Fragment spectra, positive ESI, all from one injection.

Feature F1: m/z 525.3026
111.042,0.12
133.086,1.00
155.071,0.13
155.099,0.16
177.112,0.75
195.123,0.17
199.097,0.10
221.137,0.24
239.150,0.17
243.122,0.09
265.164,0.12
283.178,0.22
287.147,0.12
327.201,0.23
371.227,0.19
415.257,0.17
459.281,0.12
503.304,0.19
Fragments with one fitting formula: 155.071 C8H11O3+, 133.086 C6H13O3+. tR 4.2 min.

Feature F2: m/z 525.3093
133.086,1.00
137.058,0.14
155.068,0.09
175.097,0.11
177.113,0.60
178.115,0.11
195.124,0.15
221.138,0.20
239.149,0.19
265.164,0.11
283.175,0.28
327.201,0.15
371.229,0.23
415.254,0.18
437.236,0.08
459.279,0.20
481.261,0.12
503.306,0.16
Fragments with one fitting formula: 133.086 C6H13O3+. tR 4.2 min.

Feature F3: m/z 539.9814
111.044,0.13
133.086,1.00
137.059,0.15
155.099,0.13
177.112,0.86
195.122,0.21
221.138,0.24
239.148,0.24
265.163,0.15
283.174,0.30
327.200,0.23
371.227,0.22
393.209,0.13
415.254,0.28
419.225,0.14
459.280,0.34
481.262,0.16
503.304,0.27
No annotation. tR 4.2 min.

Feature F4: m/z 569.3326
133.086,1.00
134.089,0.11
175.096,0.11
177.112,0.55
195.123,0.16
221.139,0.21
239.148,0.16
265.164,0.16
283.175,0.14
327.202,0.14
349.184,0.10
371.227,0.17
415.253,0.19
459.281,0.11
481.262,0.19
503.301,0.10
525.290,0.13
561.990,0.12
Fragments with one fitting formula: 133.086 C6H13O3+. tR 4.2 min.

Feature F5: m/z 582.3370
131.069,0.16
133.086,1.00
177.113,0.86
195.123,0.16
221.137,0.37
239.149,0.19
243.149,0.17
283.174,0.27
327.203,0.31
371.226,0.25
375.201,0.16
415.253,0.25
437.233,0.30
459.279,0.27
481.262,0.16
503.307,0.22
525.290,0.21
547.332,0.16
Fragments with one fitting formula: 133.086 C6H13O3+. tR 4.2 min.

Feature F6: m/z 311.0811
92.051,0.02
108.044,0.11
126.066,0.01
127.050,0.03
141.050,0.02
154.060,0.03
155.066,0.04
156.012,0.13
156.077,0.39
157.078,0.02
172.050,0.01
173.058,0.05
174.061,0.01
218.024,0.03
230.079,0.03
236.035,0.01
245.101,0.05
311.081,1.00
Likely Sulfadimethoxine, COc1cc(NS(=O)(=O)c2ccc(N)cc2)nc(OC)n1 (C12H14N4O4S, [M+H]+). Likely class: Benzene and substituted derivatives. tR 4.3 min.
Structure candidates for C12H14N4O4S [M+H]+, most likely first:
0.77 Sulfadimethoxine, COc1cc(NS(=O)(=O)c2ccc(N)cc2)nc(OC)n1
0.09 sulphamoprine, COc1cc(OC)nc(NS(=O)(=O)c2ccc(N)cc2)n1
0.05 Sulfadoxine, COc1ncnc(NS(=O)(=O)c2ccc(N)cc2)c1OC
0.09 not listed
Peaks:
108.044 C6H6NO+
127.050 C5H7N2O2+
154.060 C6H8N3O2+ (piece *Nc1cc(OC)nc(OC)n1)
156.012 C6H6NO2S+ (piece *S(=O)(=O)c1ccc(N)cc1)
156.077 C6H10N3O2+ (piece *Nc1cc(OC)nc(OC)n1)
173.058 C9H7N3O+•
245.101 C12H13N4O2+ (loss of H2O2S)
311.081 precursor

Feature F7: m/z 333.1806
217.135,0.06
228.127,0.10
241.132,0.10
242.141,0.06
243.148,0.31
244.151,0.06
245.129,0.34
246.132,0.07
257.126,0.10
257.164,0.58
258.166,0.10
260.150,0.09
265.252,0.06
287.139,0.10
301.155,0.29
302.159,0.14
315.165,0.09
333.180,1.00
C18H25N2O4+; most likely C18H24N2O4 as [M+H]+. No structure assigned. tR 4.4 min.
Peaks:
241.132 C15H17N2O+ (loss of C3H8O3)
242.141 C15H18N2O+•
243.148 C15H19N2O+ (loss of C3H6O3)
245.129 C14H17N2O2+ (loss of C4H8O2)
257.164 C16H21N2O+ (loss of C2H4O3)
260.150 C15H20N2O2+•
287.139 C16H19N2O3+ (loss of C2H6O)
301.155 C17H21N2O3+ (loss of CH4O)
333.180 precursor

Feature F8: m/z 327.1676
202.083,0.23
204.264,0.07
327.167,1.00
C17H24N2NaO3+; most likely C17H24N2O3 as [M+Na]+. No structure assigned. A better scan would help confirm this. tR 4.4 min.
Structure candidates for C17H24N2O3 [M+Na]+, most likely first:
0.09 Tilisolol, Cn1cc(OCC(O)CNC(C)(C)C)c2ccccc2c1=O
0.03 COC(=O)C(Cc1ccccc1)NC(=O)C1(N)CCCCC1
0.88 not listed
Peaks:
202.083 C10H13NNaO2+
327.167 precursor

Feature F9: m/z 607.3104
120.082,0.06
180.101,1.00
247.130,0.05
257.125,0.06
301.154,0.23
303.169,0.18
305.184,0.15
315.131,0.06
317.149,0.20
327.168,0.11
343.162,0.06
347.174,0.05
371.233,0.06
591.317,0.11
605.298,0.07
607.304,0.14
Ion formula probably C33H43N4O7+. Likely class: Tetrapyrroles and derivatives. tR 4.5 min.
Peaks:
180.101 C10H14NO2+
301.154 C17H21N2O3+
303.169 C17H23N2O3+
305.184 C17H25N2O3+
317.149 C17H21N2O4+
347.174 C22H23N2O2+
371.233 C22H31N2O3+

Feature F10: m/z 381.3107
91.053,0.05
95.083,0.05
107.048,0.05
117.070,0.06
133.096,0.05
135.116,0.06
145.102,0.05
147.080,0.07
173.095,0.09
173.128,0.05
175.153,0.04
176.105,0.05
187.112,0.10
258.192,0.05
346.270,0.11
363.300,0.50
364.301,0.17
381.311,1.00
Ion formula probably C22H41N2O3+. tR 4.5 min.
Peaks:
91.053 C7H7+
107.048 C7H7O+
117.070 C9H9+
133.096 C5H13N2O2+
135.116 C10H15+
145.102 C11H13+
147.080 C10H11O+
173.095 C12H13O+
173.128 C8H17N2O2+
187.112 C13H15O+
363.300 C22H39N2O2+ (loss of H2O)
381.311 precursor

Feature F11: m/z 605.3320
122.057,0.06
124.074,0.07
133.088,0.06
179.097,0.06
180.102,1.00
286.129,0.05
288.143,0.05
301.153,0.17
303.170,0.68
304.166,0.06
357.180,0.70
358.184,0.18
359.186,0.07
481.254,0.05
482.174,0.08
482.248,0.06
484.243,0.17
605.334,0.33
Ion formula probably C34H45N4O6+. A better scan would help confirm this. tR 4.6 min.
Peaks:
180.102 C10H14NO2+
286.129 C13H20NO6+
288.143 C13H22NO6+
301.153 C17H21N2O3+
303.170 C17H23N2O3+
304.166 C16H22N3O3+
357.180 C20H25N2O4+
481.254 C29H37O6+
484.243 C26H34N3O6+
605.334 precursor

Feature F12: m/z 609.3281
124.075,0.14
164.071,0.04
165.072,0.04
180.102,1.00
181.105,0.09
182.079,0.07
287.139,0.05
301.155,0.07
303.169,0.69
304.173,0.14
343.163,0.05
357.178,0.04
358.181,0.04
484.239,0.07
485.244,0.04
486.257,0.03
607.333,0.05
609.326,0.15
C33H45N4O7+; most likely C33H44N4O7 as [M+H]+. No structure assigned. tR 4.6 min.
Structure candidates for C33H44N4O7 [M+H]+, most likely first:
0.30 CCC1=C(C)C(Cc2[nH]c(Cc3[nH]c(CC4NC(=O)C(C)=C4CCO)c(C)c3CCC(=O)O)c(CCC(=O)O)c2C)NC1=O
0.04 CC=C1C(=O)NC(Cc2[nH]c(Cc3[nH]c(=CC4NC(=O)C(C)C4CC)c(=CO)c3CCC(=O)O)c(CCC(=O)O)c2C)C1C
0.04 CCC1C(=O)NC(Cc2[nH]c(Cc3[nH]c(C=C4NC(=O)C(C)C4CC)c(C)c3CCC(=O)O)c(CCC(=O)O)c2C)C1=CO
0.62 not listed
Peaks:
124.075 C7H10NO+
180.102 C10H14NO2+
287.139 C16H19N2O3+
301.155 C17H21N2O3+
303.169 C17H23N2O3+
343.163 C19H23N2O4+
358.181 C24H24NO2+
609.326 precursor

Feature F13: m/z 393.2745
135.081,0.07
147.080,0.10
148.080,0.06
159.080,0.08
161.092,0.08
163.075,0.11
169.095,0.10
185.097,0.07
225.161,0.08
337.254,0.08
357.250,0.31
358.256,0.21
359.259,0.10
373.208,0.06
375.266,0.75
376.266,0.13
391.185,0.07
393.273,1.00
Ion formula probably C22H37N2O4+. tR 4.6 min.
Peaks:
135.081 C9H11O+
147.080 C10H11O+
159.080 C11H11O+
161.092 C6H13N2O3+
163.075 C10H11O2+
357.250 C22H33N2O2+ (loss of 2 H2O)
375.266 C22H35N2O3+ (loss of H2O)
393.273 precursor

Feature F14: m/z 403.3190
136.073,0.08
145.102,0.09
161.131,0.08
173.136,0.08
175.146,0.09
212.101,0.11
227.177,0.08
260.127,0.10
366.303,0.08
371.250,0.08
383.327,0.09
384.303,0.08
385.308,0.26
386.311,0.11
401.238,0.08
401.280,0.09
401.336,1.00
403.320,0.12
Ion formula probably C26H43O3+. A better scan would help confirm this. Some main peaks are unassigned, so the spectrum may be mixed. tR 4.6 min.

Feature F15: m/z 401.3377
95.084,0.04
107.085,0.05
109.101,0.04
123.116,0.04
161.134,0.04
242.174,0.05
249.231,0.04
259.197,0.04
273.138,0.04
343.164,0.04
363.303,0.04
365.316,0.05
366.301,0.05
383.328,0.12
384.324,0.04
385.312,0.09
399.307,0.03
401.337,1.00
Ion formula probably C22H45N2O4+. This spectrum alone may not be enough to confirm it. tR 4.6 min.

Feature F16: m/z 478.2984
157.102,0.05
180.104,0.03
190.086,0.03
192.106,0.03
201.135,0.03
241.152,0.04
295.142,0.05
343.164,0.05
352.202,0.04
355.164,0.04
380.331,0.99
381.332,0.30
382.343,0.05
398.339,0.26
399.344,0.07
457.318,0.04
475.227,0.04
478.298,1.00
Ion formula probably C27H44NO4S+. tR 4.6 min.
Peaks:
380.331 C27H42N+ (loss of H2O4S)
382.343 C27H44N+ (loss of O4S)
398.339 C27H44NO+ (loss of SO3)
478.298 precursor

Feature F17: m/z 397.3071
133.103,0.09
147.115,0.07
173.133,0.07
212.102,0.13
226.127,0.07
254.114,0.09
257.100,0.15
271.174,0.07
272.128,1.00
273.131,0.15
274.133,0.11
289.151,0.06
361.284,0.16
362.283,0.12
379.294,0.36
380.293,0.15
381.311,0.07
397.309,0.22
Ion formula probably C27H41O2+. This spectrum alone may not be enough to confirm it. Some main peaks are unassigned, so the spectrum may be mixed. tR 4.6 min.

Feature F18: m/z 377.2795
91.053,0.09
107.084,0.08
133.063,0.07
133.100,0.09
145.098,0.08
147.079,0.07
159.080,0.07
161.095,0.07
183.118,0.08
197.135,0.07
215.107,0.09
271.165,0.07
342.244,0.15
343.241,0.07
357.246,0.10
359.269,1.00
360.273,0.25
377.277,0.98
C22H37N2O3+; most likely C22H36N2O3 as [M+H]+. No structure assigned. tR 4.6 min.
Peaks:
91.053 C7H7+
107.084 C8H11+
133.063 C9H9O+
133.100 C10H13+
159.080 C11H11O+
161.095 C11H13O+
342.244 C22H32NO2+ (loss of H2O + NH3)
359.269 C22H35N2O2+ (loss of H2O)
377.277 precursor

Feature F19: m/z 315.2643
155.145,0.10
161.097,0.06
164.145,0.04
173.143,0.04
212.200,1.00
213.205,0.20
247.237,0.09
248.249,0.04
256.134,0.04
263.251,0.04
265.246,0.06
Ion formula C17H35N2O3+; adduct and structure open. A better scan would help confirm this. tR 4.7 min.
Structure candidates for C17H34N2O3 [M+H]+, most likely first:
0.48 2-[3-(decanoylamino)propyl-dimethylazaniumyl]acetate, CCCCCCCCCC(=O)NCCC[N+](C)(C)CC(=O)[O-]
0.52 not listed
Peaks:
161.097 C11H13O+
212.200 C13H26NO+
247.237 C13H31N2O2+ (loss of C4H4O)

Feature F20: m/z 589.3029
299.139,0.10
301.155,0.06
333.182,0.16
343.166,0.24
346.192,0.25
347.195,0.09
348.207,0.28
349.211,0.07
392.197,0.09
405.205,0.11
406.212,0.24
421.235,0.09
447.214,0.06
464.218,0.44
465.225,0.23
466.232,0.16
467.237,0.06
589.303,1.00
C33H41N4O6+; most likely C33H40N4O6 as [M+H]+. No structure assigned. tR 4.7 min.
Structure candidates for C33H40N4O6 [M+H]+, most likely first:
0.13 CC=C1C(=CC2=NC(=Cc3[nH]c(CC4NC(=O)C(CC)=C4C)c(C)c3CCC(=O)O)C(CCC(=O)O)=C2C)NC(=O)C1C (in silico)
0.87 not listed
Peaks:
299.139 C17H19N2O3+
301.155 C17H21N2O3+
343.166 C19H23N2O4+
405.205 C26H29O4+
406.212 C24H28N3O3+
447.214 C28H31O5+
464.218 C26H30N3O5+
465.225 C28H33O6+
466.232 C26H32N3O5+
589.303 precursor

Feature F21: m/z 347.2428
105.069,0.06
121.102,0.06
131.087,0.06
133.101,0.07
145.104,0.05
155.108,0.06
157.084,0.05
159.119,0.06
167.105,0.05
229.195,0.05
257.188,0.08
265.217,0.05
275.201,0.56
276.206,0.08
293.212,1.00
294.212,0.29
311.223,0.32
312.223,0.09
C18H35O6+; most likely C18H34O6 as [M+H]+. No structure assigned. tR 4.7 min.
Structure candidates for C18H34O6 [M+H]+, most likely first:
0.30 Phloionic acid, O=C(O)CCCCCCCC(O)C(O)CCCCCCCC(=O)O
0.70 not listed
Peaks:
105.069 C8H9+
121.102 C9H13+
133.101 C10H13+
157.084 C8H13O3+
167.105 C10H15O2+
229.195 C17H25+
257.188 C18H25O+ (loss of H10O5)
265.217 C17H29O2+ (loss of CH6O4)
275.201 C18H27O2+ (loss of H8O4)
293.212 C18H29O3+ (loss of 3 H2O)

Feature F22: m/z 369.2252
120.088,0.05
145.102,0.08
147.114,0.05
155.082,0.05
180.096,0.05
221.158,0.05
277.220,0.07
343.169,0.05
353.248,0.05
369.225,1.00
Ion formula C18H34NaO6+; adduct and structure open. This ion alone may not settle the call. tR 4.7 min.

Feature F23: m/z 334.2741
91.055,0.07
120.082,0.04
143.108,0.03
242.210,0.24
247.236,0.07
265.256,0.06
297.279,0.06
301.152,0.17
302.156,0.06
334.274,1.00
Ion formula C21H36NO2+; adduct and structure open. A better scan would help confirm this. tR 4.8 min.

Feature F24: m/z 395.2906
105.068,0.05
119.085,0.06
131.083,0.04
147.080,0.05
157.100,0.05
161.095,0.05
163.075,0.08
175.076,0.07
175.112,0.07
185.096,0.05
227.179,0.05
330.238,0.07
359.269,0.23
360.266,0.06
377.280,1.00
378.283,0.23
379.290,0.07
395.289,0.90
Ion formula probably C22H39N2O4+. This ion alone may not settle the call. tR 4.8 min.
Peaks:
119.085 C9H11+
147.080 C10H11O+
157.100 C12H13+
161.095 C11H13O+
163.075 C10H11O2+
175.076 C11H11O2+
175.112 C12H15O+
185.096 C13H13O+
359.269 C22H35N2O2+ (loss of 2 H2O)
377.280 C22H37N2O3+ (loss of H2O)
395.289 precursor

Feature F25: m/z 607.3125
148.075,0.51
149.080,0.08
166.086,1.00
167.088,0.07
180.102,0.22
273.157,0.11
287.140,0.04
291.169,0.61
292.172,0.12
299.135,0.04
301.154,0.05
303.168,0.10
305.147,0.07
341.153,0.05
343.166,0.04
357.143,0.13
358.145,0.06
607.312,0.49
C33H43N4O7+; most likely C33H42N4O7 as [M+H]+. No structure assigned. Likely class: Tetrapyrroles and derivatives. tR 4.8 min.
Peaks:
148.075 C9H10NO+
166.086 C9H12NO2+
180.102 C10H14NO2+
273.157 C16H21N2O2+
287.140 C16H19N2O3+
291.169 C16H23N2O3+
301.154 C17H21N2O3+
303.168 C17H23N2O3+
305.147 C16H21N2O4+
341.153 C24H21O2+
343.166 C19H23N2O4+
357.143 C19H21N2O5+
607.312 precursor

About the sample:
Sample origin: Homo sapiens
Instrument: maXis
Study design: Fecal samples from people with cystic fibrosis were profiled by LC-MS for GNPS analysis.
Sample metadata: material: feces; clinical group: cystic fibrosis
Project: CF Fecal study
Tags: cystic fibrosis, fecal
Repository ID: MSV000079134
